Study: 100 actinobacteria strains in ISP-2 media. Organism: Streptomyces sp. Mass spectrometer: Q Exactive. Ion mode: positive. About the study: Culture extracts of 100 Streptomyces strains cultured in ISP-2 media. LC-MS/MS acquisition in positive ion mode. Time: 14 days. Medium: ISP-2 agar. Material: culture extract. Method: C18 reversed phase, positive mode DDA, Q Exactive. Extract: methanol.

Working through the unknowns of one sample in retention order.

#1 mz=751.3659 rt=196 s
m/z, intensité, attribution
120.0807, 124, C8H10N+
136.0756, 161, C8H10NO+
166.0862, 482, C9H12NO2+
169.1334, 285, C9H17N2O+
197.1283, 333, C10H17N2O2+
209.0919, 125, C10H13N2O3+
233.1283, 335, C13H17N2O2+
261.1232, 423, C14H17N2O3+
263.1388, 942, C14H19N2O3+
264.1424, 78, 
293.1129, 85, C14H17N2O5+
326.1708, 722, C15H24N3O5+
327.1743, 68, 
342.1810, 262, C19H24N3O3+
360.1915, 280, C19H26N3O4+
374.1707, 90, C19H24N3O5+
392.1814, 92, C19H26N3O6+
461.2390, 286, 
489.2342, 999, C24H33N4O7+
490.2374, 151, 
588.3026, 65, C29H42N5O8+ (C9H9NO2 lost)
751.3660, 170, C38H51N6O10+ precursor
What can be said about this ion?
[M+H]+ of C38H50N6O10; probably CC(C)C(NC(=O)C1CCCN1C(=O)C(N)Cc1ccc(O)cc1)C(=O)NC(CCC(=O)O)C(=O)N1CCCC1C(=O)NC(Cc1ccccc1)C(=O)O or a near isomer.
Chance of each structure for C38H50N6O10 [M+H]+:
- 0.79 CC(C)C(NC(=O)C1CCCN1C(=O)C(N)Cc1ccc(O)cc1)C(=O)NC(CCC(=O)O)C(=O)N1CCCC1C(=O)NC(Cc1ccccc1)C(=O)O
- 0.21 something else

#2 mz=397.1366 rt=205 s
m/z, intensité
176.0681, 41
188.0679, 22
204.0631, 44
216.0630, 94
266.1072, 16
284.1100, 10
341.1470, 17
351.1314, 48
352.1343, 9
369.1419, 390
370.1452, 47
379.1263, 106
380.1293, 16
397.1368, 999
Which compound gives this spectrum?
Formula candidates: C19H22N2NaO6+ (83% of fragment height). Mass differences fit H2O to 379.1263, CO to 369.1419, CH2O2 to 351.1314.

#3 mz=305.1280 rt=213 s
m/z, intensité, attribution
146.0600, 7, 
169.0858, 11, 
188.0706, 25, C11H10NO2+ (C8H7N lost)
206.0559, 9, 
235.1695, 6, 
241.1079, 10, 
259.1216, 206, C18H15N2+ (CH2O2 lost)
260.1259, 17, 
265.1045, 5, 
269.1745, 7, 
270.0756, 5, 
305.1284, 999, C19H17N2O2+ precursor
Identity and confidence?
Ion C19H17N2O2+, likely [M+H]+ of C19H16N2O2; structure open.
Chance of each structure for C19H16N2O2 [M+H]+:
- 0.08 2,2-bis(1H-indol-3-yl)propanoic acid, CC(C(=O)O)(c1c[nH]c2ccccc12)c1c[nH]c2ccccc12
- 0.05 2-(Indol-3-ylmethyl)indol-3-ylacetic acid, O=C(O)Cc1c(Cc2c[nH]c3ccccc23)[nH]c2ccccc12
- 0.87 something else

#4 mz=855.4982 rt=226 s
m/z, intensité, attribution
169.1335, 56, C9H17N2O+
195.1128, 30, 
197.1284, 101, C10H17N2O2+
199.1074, 23, 
199.1436, 28, 
263.1390, 274, C14H19N2O3+
280.1655, 50, C14H22N3O3+
296.1967, 102, C15H26N3O3+
298.1762, 133, 
360.1918, 999, 
361.1953, 109, 
369.2492, 69, 
379.2341, 57, 
395.2651, 53, 
397.2445, 339, 
398.2471, 38, 
459.2608, 30, 
468.3177, 74, 
478.3022, 102, 
496.3133, 146, 
What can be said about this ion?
Tentatively CC(C)C(NC(=O)C(NC(=O)C1CCCN1C(=O)C(N)C(C)O)C(C)C)C(=O)NC(C(=O)N1CCCC1C(=O)N1CCCC1C(=O)NC(Cc1ccccc1)C(=O)O)C(C)C or a related isomer (C43H66N8O10, [M+H]+). Likely class: Polypeptides.
Chance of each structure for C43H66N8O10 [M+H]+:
- 0.63 CC(C)C(NC(=O)C(NC(=O)C1CCCN1C(=O)C(N)C(C)O)C(C)C)C(=O)NC(C(=O)N1CCCC1C(=O)N1CCCC1C(=O)NC(Cc1ccccc1)C(=O)O)C(C)C
- 0.37 something else

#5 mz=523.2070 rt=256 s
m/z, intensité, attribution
164.0708, 39, 
168.1018, 50, C9H14NO2+
196.1121, 30, 
222.0910, 23, 
224.1074, 28, 
248.1068, 39, 
256.1331, 104, C16H18NO2+
276.1022, 31, 
282.1124, 116, C17H16NO3+
284.1278, 87, C17H18NO3+
294.1123, 999, C18H16NO3+
295.1159, 108, 
296.0917, 42, C17H14NO4+
310.1074, 77, C18H16NO4+
312.1228, 91, C18H18NO4+
320.0917, 64, C19H14NO4+
328.1175, 40, C18H18NO5+ (C10H13NO3 lost)
338.1020, 229, C19H16NO5+ (C9H15NO3 lost)
356.1127, 178, C19H18NO6+ (C9H13NO2 lost)
359.1599, 43, C19H23N2O5+ (C9H8O3 lost)
360.1671, 46, 
505.1969, 61, C28H29N2O7+ (H2O lost)
What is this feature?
Ion C28H31N2O8+, likely [M+H]+ of C28H30N2O8; structure open.
Chance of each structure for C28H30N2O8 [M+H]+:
- 0.14 COc1ccccc1C1CC(=O)C2=C(C1)NC(C)=C(C(=O)OC(C)C)C2c1cc(OC)c(O)c([N+](=O)[O-])c1
- 0.05 CCCOC(=O)C1C(C)=NC2=C(C(=O)CC(c3ccccc3OC)C2)C1c1cc(OC)c(O)c([N+](=O)[O-])c1
- 0.04 CCCOC(=O)C1=C(C)NC2=C(C(=O)CC(c3ccccc3OC)C2)C1c1cc(OC)c(O)c([N+](=O)[O-])c1
- 0.77 something else

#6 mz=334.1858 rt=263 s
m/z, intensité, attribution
101.0597, 837, C5H9O2+
109.0648, 583, C7H9O+
111.0440, 263, C6H7O2+
111.0803, 467, C7H11O+
113.0596, 999, C6H9O2+
115.0753, 489, C6H11O2+
120.0808, 141, 
121.0646, 127, C8H9O+
123.0804, 435, C8H11O+
125.0598, 159, C7H9O2+
131.0702, 827, C6H11O3+
137.0960, 286, C9H13O+ (C6H15NO6 lost)
141.0909, 170, C8H13O2+ (C7H15NO5 lost)
149.0598, 408, C9H9O2+ (C6H19NO5 lost)
155.1067, 180, C9H15O2+ (C6H13NO5 lost)
165.0909, 134, C10H13O2+ (C5H15NO5 lost)
169.0859, 469, C9H13O3+ (C6H15NO4 lost)
171.1015, 206, C9H15O3+ (C6H13NO4 lost)
179.1064, 112, C11H15O2+ (C4H13NO5 lost)
234.1487, 236, C14H20NO2+ (CH8O5 lost)
293.1361, 139, 
294.1078, 145, 
Which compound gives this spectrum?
Ion formula probably C15H28NO7+.

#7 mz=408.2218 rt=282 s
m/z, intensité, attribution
101.0597, 898, C5H9O2+
109.0648, 641, C7H9O+
109.1010, 173, C8H13+
111.0441, 359, C6H7O2+
111.0804, 319, C7H11O+
113.0596, 999, C6H9O2+
114.0674, 86, 
115.0753, 929, C6H11O2+
121.1010, 186, C9H13+
123.0804, 456, C8H11O+
125.0596, 279, C7H9O2+
127.0752, 158, C7H11O2+
131.0701, 538, C6H11O3+
137.0958, 197, C9H13O+
139.0752, 79, C8H11O2+
141.0908, 173, C8H13O2+
145.0493, 150, C6H9O4+
149.0597, 79, C9H9O2+
155.1064, 161, C9H15O2+
157.0858, 91, C8H13O3+
169.0858, 372, C9H13O3+
171.1017, 212, C9H15O3+
Which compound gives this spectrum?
Ion C18H34NO9+, likely [M+NH4]+ of C18H30O9; structure open.

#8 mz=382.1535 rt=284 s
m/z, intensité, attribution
182.0494, 128, C6H8N5S+
194.0494, 106, C7H8N5S+ (C9H16O4 lost)
250.1120, 999, C11H16N5S+ (*n1cnc2c(NCC=C(C)C)nc(SC)nc21)
251.1156, 65, 
382.1542, 420, C16H24N5O4S+ precursor
Annotation?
Likely CSc1nc(NCC=C(C)C)c2ncn(C3OC(CO)C(O)C3O)c2n1 (C16H23N5O4S, [M+H]+). Likely class: Purine nucleosides.
Chance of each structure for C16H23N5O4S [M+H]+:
- 0.74 CSc1nc(NCC=C(C)C)c2ncn(C3OC(CO)C(O)C3O)c2n1
- 0.26 something else

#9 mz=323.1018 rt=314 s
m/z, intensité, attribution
263.0813, 304, C16H11N2O2+ (C2H4O2 lost)
264.0852, 22, 
281.0918, 503, C16H13N2O3+ (C2H2O lost)
282.0953, 49, 
309.0867, 999, C17H13N2O4+ (CH2 lost)
310.0901, 110, 
323.1024, 393, C18H15N2O4+ precursor
Best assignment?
Tentatively COC(=O)c1cc2c([nH]c3ccccc32)c(-c2ccc(CO)o2)n1 (C18H14N2O4, [M+H]+).
Chance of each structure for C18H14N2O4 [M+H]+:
- 0.63 COC(=O)c1cc2c([nH]c3ccccc32)c(-c2ccc(CO)o2)n1
- 0.37 something else

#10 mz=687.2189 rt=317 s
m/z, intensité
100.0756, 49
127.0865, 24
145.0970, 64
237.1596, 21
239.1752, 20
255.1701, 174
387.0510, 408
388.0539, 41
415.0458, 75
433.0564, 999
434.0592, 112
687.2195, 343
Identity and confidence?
Formula candidates: C36H35N2O12+ (97% of fragment height); C24H39N4O19+ (97% of fragment height). By mass alone: 145.0970 C6H13N2O2+.

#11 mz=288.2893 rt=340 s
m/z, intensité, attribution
106.0862, 121, C4H12NO2+ (C13H26 lost)
111.0805, 12, C7H11O+ (C10H27NO lost)
113.0596, 17, 
115.0752, 6, C6H11O2+ (C11H27N lost)
116.1069, 6, C6H14NO+ (C11H24O lost)
123.0803, 15, 
137.0961, 8, 
141.0907, 5, 
149.1329, 6, C11H17+ (C6H21NO2 lost)
179.1066, 10, 
189.1635, 7, 
190.1223, 6, 
193.1221, 7, 
207.1741, 7, 
242.1539, 8, 
253.1795, 6, 
288.2896, 999, C17H38NO2+ precursor
Best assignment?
Ion formula C17H38NO2+; adduct and structure open.
Chance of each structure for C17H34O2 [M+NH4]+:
- 0.30 Methyl hexadecanoate, CCCCCCCCCCCCCCCC(=O)OC
- 0.09 FA 17:0, CCCCCCCCCCCCCCCCC(=O)O
- 0.61 something else

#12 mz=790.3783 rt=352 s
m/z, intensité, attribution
105.0699, 999, C8H9+
106.0732, 38, 
119.0491, 28, 
121.0647, 300, C8H9O+
129.0545, 39, 
147.0651, 79, C6H11O4+
267.1226, 106, C14H19O5+
387.1801, 135, C22H27O6+
Best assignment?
Ion formula probably C44H56NO12+. Another ion of the same compound would help confirm this.

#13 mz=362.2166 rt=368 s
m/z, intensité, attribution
100.0472, 85, 
101.0597, 687, C5H9O2+
107.0854, 114, C8H11+
109.0647, 237, C7H9O+
111.0805, 769, C7H11O+
113.0597, 999, C6H9O2+
115.0754, 495, C6H11O2+
121.1011, 121, C9H13+
123.0804, 880, C8H11O+
125.0596, 89, C7H9O2+
125.0959, 126, C8H13O+
131.0700, 258, C6H11O3+
135.1167, 111, C10H15+
137.0959, 203, C9H13O+
139.0752, 176, C8H11O2+
141.0909, 187, C8H13O2+
153.0908, 114, C9H13O2+
157.0859, 389, C8H13O3+
165.0908, 96, C10H13O2+ (C7H19NO5 lost)
169.0858, 194, C9H13O3+ (C8H19NO4 lost)
171.1017, 81, C9H15O3+ (C8H17NO4 lost)
321.1670, 110, 
What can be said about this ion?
Ion C17H32NO7+, likely [M+NH4]+ of C17H28O7; structure open.

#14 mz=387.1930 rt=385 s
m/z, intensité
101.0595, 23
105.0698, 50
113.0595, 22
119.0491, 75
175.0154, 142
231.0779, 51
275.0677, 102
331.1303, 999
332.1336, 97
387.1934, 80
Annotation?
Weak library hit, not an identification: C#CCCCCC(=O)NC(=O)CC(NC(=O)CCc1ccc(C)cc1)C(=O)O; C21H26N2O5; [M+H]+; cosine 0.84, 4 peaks. Formula candidates: C19H32O6P+ (88% of fragment height). If C19H32O6P+: fragments: 331.1303 C15H24O6P+, 275.0677 C11H16O6P+, 231.0779 C10H16O4P+, 175.0154 C6H8O4P+, 119.0491 C8H7O+, 105.0698 C8H9+. Mass differences fit C4H8 to 331.1303.

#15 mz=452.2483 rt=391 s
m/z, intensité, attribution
100.0474, 61, 
101.0596, 438, C5H9O2+
107.0853, 87, C8H11+
109.0647, 142, C7H9O+
109.1010, 80, C8H13+
111.0438, 92, C6H7O2+
111.0804, 366, C7H11O+
113.0596, 999, C6H9O2+
115.0754, 382, C6H11O2+
121.1011, 72, C9H13+
123.0414, 107, 
123.0804, 595, C8H11O+
125.0596, 112, C7H9O2+
131.0702, 395, C6H11O3+
137.0958, 122, C9H13O+
141.0907, 335, C8H13O2+
142.0988, 144, 
157.0860, 67, C8H13O3+
209.0783, 73, 
268.2629, 90, C17H34NO+ (C3H4O9 lost)
313.7442, 67, 
452.2477, 107, C20H38NO10+ precursor
What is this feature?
Ion formula probably C20H38NO10+.

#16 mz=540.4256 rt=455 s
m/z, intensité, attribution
102.0912, 24, 
123.1167, 195, C9H15+
283.2629, 117, C18H35O2+
300.2894, 40, C18H38NO2+
340.3208, 999, C21H42NO2+
341.3241, 127, 
366.3364, 39, 
540.4253, 346, C31H58NO6+ precursor
Which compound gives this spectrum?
Ion C31H58NO6+, likely [M+H]+ of C31H57NO6; structure open. Likely class: Fatty Acyls.
Chance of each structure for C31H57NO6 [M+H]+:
- 0.23 CCCCCCCCCCCCCCCC(=O)OCCN1C(C)(C)CC(OC(=O)CCC(=O)O)CC1(C)C (in silico)
- 0.77 something else

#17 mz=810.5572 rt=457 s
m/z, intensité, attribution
121.0646, 83, C8H9O+
123.0413, 62, 
123.0802, 94, C8H11O+
131.0702, 186, C6H11O3+
133.0858, 999, C6H13O3+
134.0892, 55, 
147.0803, 95, C10H11O+
149.0959, 78, C10H13O+
163.1113, 45, C11H15O+
165.0911, 104, C10H13O2+
167.1067, 46, C10H15O2+
175.0962, 83, C8H15O4+
177.1121, 185, C8H17O4+
191.1063, 67, C12H15O2+
193.1221, 62, C12H17O2+
247.2054, 313, C17H27O+
248.2087, 46, 
273.2212, 88, C19H29O+
289.2520, 49, C20H33O+
291.2317, 460, C19H31O2+
335.2577, 46, C21H35O3+
551.5013, 112, C35H67O4+
Which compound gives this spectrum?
Tentatively CCCCCCCCCc1ccc(OCCOCCOCCOCCOCCOCCOCCOCCOCCOCCOCCOCCOCCO)cc1 or a related isomer (C41H76O14, [M+NH4]+). Likely class: Phenol ethers.
Chance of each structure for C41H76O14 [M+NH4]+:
- 0.38 CCCCCCCCCc1ccc(OCCOCCOCCOCCOCCOCCOCCOCCOCCOCCOCCOCCOCCO)cc1
- 0.06 CCC(C)CCC(CC)c1ccc(OCCOCCOCCOCCOCCOCCOCCOCCOCCOCCOCCOCCOCCO)cc1
- 0.05 CCCCCCC(C)(C)c1ccc(OCCOCCOCCOCCOCCOCCOCCOCCOCCOCCOCCOCCOCCO)cc1
- 0.04 CCCCCC(C)(CC)c1ccc(OCCOCCOCCOCCOCCOCCOCCOCCOCCOCCOCCOCCOCCO)cc1
- 0.47 something else

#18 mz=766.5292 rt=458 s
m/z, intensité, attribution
117.0910, 43, C6H13O2+
121.0649, 121, C8H9O+
123.0803, 90, C8H11O+
130.0863, 49, 
131.0703, 173, C6H11O3+
133.0859, 999, C6H13O3+
134.0893, 42, 
147.0805, 89, C10H11O+
149.0962, 51, C10H13O+
165.0912, 125, C10H13O2+
167.1064, 47, C10H15O2+
175.0966, 82, C8H15O4+
177.1121, 217, C8H17O4+
191.1066, 58, C12H15O2+
193.1224, 50, C12H17O2+
209.1172, 60, C12H17O3+
211.1327, 47, C12H19O3+
247.2055, 346, C17H27O+
273.2212, 65, C19H29O+
289.2525, 56, C20H33O+
291.2317, 550, C19H31O2+
292.2346, 74, 
Best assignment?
Tentatively CCCCCCCCCc1ccc(OCCOCCOCCOCCOCCOCCOCCOCCOCCOCCOCCOCCO)cc1 or a related isomer (C39H72O13, [M+NH4]+). Likely class: Phenol ethers.
Chance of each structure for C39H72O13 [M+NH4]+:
- 0.36 CCCCCCCCCc1ccc(OCCOCCOCCOCCOCCOCCOCCOCCOCCOCCOCCOCCO)cc1
- 0.04 CCC(C)CCC(CC)c1ccc(OCCOCCOCCOCCOCCOCCOCCOCCOCCOCCOCCOCCO)cc1
- 0.03 CCCCCCC(C)(C)c1ccc(OCCOCCOCCOCCOCCOCCOCCOCCOCCOCCOCCOCCO)cc1
- 0.57 something else

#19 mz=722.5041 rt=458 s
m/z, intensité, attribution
113.0595, 49, C6H9O2+
121.0649, 93, C8H9O+
123.0804, 98, C8H11O+
131.0702, 138, C6H11O3+
133.0859, 999, C6H13O3+
147.0806, 85, C10H11O+
149.0959, 44, C10H13O+
163.1117, 59, C11H15O+
165.0911, 126, C10H13O2+
173.0958, 42, C12H13O+
175.0965, 49, C8H15O4+
177.1121, 224, C8H17O4+
191.1063, 52, C12H15O2+
193.1220, 42, C12H17O2+
209.1170, 54, C12H17O3+
211.1323, 50, C12H19O3+
247.2054, 304, C17H27O+
273.2219, 68, C19H29O+
291.2317, 564, C19H31O2+
292.2357, 71, 
580.5006, 111, 
581.5078, 107, 
Identity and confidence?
Tentatively CCCCCCCCCc1ccc(OCCOCCOCCOCCOCCOCCOCCOCCOCCOCCOCCO)cc1 or a related isomer (C37H68O12, [M+NH4]+).
Chance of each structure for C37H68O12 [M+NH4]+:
- 0.39 CCCCCCCCCc1ccc(OCCOCCOCCOCCOCCOCCOCCOCCOCCOCCOCCO)cc1
- 0.05 CCCCCCC(C)(C)c1ccc(OCCOCCOCCOCCOCCOCCOCCOCCOCCOCCOCCO)cc1
- 0.05 CCC(C)CCC(CC)c1ccc(OCCOCCOCCOCCOCCOCCOCCOCCOCCOCCOCCO)cc1
- 0.04 CCCCCC(C)(CC)c1ccc(OCCOCCOCCOCCOCCOCCOCCOCCOCCOCCOCCO)cc1
- 0.47 something else

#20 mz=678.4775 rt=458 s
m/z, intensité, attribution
109.1010, 46, C8H13+
113.0596, 39, 
121.0648, 88, C8H9O+
123.0803, 103, C8H11O+
130.0861, 46, 
131.0702, 102, C6H11O3+
133.0858, 999, C6H13O3+
134.0890, 43, 
147.0802, 61, C10H11O+
165.0911, 172, C10H13O2+
175.0964, 63, C8H15O4+
177.1121, 208, C8H17O4+
191.1064, 51, C12H15O2+
209.1173, 62, C12H17O3+
211.1327, 40, 
247.2056, 305, C17H27O+
273.2219, 73, C19H29O+
289.2525, 56, C20H33O+
291.2318, 536, C19H31O2+
292.2346, 55, 
537.4875, 410, C34H65O4+ (CH3NO7 lost)
538.4919, 118, 
Annotation?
Tentatively CCCCCCCCCc1ccc(OCCOCCOCCOCCOCCOCCOCCOCCOCCOCCO)cc1 or a related isomer (C35H64O11, [M+NH4]+).
Chance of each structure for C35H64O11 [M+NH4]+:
- 0.20 CCCCCCCCCc1ccc(OCCOCCOCCOCCOCCOCCOCCOCCOCCOCCO)cc1
- 0.03 CCCCCC(C)(CC)c1ccc(OCCOCCOCCOCCOCCOCCOCCOCCOCCOCCO)cc1
- 0.77 something else

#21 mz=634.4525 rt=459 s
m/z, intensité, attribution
101.0597, 46, C5H9O2+
109.1012, 44, C8H13+
115.0754, 53, C6H11O2+
121.0647, 167, C8H9O+
123.0804, 94, C8H11O+
131.0703, 137, C6H11O3+
133.0859, 999, C6H13O3+
147.0802, 90, C10H11O+
149.0961, 73, C10H13O+
165.0911, 211, C10H13O2+
177.1121, 243, C8H17O4+
191.1064, 80, C12H15O2+
209.1172, 130, C12H17O3+
211.1327, 51, C12H19O3+
247.2055, 319, C17H27O+
248.2091, 50, 
273.2211, 76, C19H29O+
289.2523, 51, C20H33O+
291.2317, 647, C19H31O2+
292.2359, 92, 
335.2577, 78, C21H35O3+
617.4273, 49, C33H61O10+ (NH3 lost)
What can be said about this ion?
Tentatively Nonoxynol-9, CCCCCCCCCc1ccc(OCCOCCOCCOCCOCCOCCOCCOCCOCCO)cc1 (C33H60O10, [M+NH4]+). Likely class: Phenol ethers.
Chance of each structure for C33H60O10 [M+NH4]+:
- 0.64 Nonoxynol-9, CCCCCCCCCc1ccc(OCCOCCOCCOCCOCCOCCOCCOCCOCCO)cc1
- 0.06 CCC(C)CC(C)(CC)c1ccc(OCCOCCOCCOCCOCCOCCOCCOCCOCCO)cc1
- 0.05 CCC(C)CCC(CC)c1ccc(OCCOCCOCCOCCOCCOCCOCCOCCOCCO)cc1
- 0.04 CCCCCCC(C)(C)c1ccc(OCCOCCOCCOCCOCCOCCOCCOCCOCCO)cc1
- 0.21 something else

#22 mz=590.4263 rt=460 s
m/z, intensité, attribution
115.0752, 39, 
121.0648, 180, C8H9O+
121.1011, 41, C9H13+
123.0416, 60, 
123.0804, 117, C8H11O+
131.0704, 85, C6H11O3+
133.0859, 999, 
147.0803, 100, C10H11O+
149.0958, 51, C10H13O+
163.1116, 51, C11H15O+
165.0910, 325, C10H13O2+
177.1122, 237, 
191.1066, 53, C12H15O2+
209.1171, 161, C12H17O3+
235.1325, 43, C14H19O3+
247.2057, 283, C17H27O+
273.2205, 76, C19H29O+
291.2316, 715, C19H31O2+
292.2348, 76, 
335.2578, 60, 
447.2591, 72, C22H39O9+ (C9H21N lost)
573.3990, 45, C31H57O9+ (NH3 lost)
Identity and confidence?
Tentatively CCCCCCCCCc1ccc(OCCOCCOCCOCCOCCOCCOCCOCCO)cc1 or a related isomer (C31H56O9, [M+NH4]+).
Chance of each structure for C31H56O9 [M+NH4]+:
- 0.32 CCCCCCCCCc1ccc(OCCOCCOCCOCCOCCOCCOCCOCCO)cc1
- 0.06 CCCCCCC(C)(C)c1ccc(OCCOCCOCCOCCOCCOCCOCCOCCO)cc1
- 0.04 CCC(C)CCC(CC)c1ccc(OCCOCCOCCOCCOCCOCCOCCOCCO)cc1
- 0.04 CCCCC(CCCC)c1ccc(OCCOCCOCCOCCOCCOCCOCCOCCO)cc1
- 0.03 CCCCCC(C)(CC)c1ccc(OCCOCCOCCOCCOCCOCCOCCOCCO)cc1
- 0.51 something else
